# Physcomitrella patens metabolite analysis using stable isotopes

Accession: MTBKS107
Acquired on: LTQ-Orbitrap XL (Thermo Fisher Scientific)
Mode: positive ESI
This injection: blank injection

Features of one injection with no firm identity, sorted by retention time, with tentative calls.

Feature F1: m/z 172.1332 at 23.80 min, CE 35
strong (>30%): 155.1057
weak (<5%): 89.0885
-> Best ion formula, uncertain: C9H18NO2+. (p = 0.90).
Peak formulas, by exact mass: 155.1057 C9H15O2+ (loss of NH3)

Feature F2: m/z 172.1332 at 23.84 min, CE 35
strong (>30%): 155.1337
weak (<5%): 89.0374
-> Best ion formula, uncertain: C9H18NO2+. Some main peaks are unassigned, so the spectrum may be mixed.

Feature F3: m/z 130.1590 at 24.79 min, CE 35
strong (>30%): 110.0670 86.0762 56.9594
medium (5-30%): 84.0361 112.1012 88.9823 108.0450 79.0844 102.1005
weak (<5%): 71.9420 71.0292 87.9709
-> Best ion formula, uncertain: C8H20N+. Some main peaks are unassigned, so the spectrum may be mixed.

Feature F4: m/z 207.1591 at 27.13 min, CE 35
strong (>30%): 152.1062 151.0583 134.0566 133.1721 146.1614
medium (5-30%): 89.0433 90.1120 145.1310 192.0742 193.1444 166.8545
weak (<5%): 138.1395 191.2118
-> Best ion formula, uncertain: C10H23O4+. A better scan would help confirm this. Some main peaks are unassigned, so the spectrum may be mixed.

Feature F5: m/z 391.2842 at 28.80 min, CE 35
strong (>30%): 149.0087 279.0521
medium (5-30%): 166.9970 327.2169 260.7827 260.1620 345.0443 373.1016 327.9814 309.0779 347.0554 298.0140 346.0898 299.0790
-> Best ion formula, uncertain: C24H39O4+. A better scan would help confirm this. Some main peaks are unassigned, so the spectrum may be mixed.

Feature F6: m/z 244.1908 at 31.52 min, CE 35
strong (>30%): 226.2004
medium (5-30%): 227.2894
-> The ion is C13H26NO3+. A better scan would help confirm this. Some main peaks are unassigned, so the spectrum may be mixed.

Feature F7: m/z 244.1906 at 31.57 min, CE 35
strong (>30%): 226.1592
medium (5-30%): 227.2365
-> The ion is C13H26NO3+. A better scan would help confirm this. Some main peaks are unassigned, so the spectrum may be mixed.

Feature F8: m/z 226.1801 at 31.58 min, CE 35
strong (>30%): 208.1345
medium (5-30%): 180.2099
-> The ion is C13H24NO2+. Another ion of the same compound would help confirm this. Some main peaks are unassigned, so the spectrum may be mixed.

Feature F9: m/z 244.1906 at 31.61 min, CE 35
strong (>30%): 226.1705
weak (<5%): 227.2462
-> The ion is C13H26NO3+. A better scan would help confirm this. Some main peaks are unassigned, so the spectrum may be mixed.

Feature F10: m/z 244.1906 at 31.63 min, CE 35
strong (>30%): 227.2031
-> The ion is C13H26NO3+. A better scan would help confirm this. Some main peaks are unassigned, so the spectrum may be mixed.

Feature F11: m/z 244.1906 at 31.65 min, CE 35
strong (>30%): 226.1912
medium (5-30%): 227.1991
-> The ion is C13H26NO3+. A better scan would help confirm this. Some main peaks are unassigned, so the spectrum may be mixed.

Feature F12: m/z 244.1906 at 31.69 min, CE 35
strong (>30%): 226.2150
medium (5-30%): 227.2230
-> The ion is C13H26NO3+. A better scan would help confirm this. Some main peaks are unassigned, so the spectrum may be mixed.

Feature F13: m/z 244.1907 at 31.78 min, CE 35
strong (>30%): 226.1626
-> Best ion formula, uncertain: C13H26NO3+. A better scan would help confirm this. Some main peaks are unassigned, so the spectrum may be mixed.

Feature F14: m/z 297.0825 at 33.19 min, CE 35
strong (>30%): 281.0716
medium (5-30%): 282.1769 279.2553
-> Reads as siloxane background ion. A better scan would help confirm this. (p = 0.93)

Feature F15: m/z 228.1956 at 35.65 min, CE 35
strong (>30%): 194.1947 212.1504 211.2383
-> Best ion formula, uncertain: C13H26NO2+. A better scan would help confirm this. Some main peaks are unassigned, so the spectrum may be mixed.

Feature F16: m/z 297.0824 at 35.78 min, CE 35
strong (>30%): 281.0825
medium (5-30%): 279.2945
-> Reads as siloxane background ion. A better scan would help confirm this. (p = 0.93)

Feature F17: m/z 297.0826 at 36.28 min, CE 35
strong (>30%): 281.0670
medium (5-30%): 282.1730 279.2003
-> Reads as siloxane background ion. A better scan would help confirm this. (p = 0.93)

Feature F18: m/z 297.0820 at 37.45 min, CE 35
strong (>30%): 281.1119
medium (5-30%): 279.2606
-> Reads as siloxane background ion. A better scan would help confirm this. (p = 0.93)

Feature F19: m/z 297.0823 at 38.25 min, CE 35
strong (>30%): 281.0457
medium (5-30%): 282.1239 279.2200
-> Reads as siloxane background ion. A better scan would help confirm this. (p = 0.93)

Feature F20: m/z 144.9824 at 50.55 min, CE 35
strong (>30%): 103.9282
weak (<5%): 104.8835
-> Reads as inorganic or metal-containing ion. (p = 0.65)

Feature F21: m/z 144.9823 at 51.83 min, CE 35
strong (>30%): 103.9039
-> Reads as inorganic or metal-containing ion. A better scan would help confirm this. (p = 0.77)

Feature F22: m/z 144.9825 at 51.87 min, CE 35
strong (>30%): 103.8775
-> Reads as inorganic or metal-containing ion. A better scan would help confirm this. (p = 0.77)

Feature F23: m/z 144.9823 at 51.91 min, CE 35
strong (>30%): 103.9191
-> Reads as inorganic or metal-containing ion. A better scan would help confirm this. (p = 0.75)

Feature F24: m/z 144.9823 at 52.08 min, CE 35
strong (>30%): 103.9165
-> Reads as inorganic or metal-containing ion. A better scan would help confirm this. (p = 0.78)

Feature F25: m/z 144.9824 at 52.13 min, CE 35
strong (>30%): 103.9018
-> Reads as inorganic or metal-containing ion. A better scan would help confirm this. (p = 0.78)

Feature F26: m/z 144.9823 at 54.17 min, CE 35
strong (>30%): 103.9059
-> Reads as inorganic or metal-containing ion. A better scan would help confirm this. (p = 0.75)

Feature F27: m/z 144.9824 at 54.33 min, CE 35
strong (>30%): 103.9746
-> Reads as inorganic or metal-containing ion. A better scan would help confirm this. (p = 0.77)

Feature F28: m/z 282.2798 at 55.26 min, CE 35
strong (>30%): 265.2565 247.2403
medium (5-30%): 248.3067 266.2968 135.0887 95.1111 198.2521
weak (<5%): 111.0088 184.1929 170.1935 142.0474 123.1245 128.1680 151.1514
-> Best ion formula, uncertain: C18H36NO+.

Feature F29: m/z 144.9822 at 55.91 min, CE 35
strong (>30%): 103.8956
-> Reads as inorganic or metal-containing ion. (p = 0.65)

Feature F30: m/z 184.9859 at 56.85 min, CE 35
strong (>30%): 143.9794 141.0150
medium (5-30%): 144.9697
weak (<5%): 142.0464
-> Reads as inorganic or metal-containing ion. A better scan would help confirm this. (p = 0.78)

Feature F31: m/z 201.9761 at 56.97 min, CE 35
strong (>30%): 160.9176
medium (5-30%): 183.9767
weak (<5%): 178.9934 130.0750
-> Reads as inorganic or metal-containing ion. (p = 0.65)
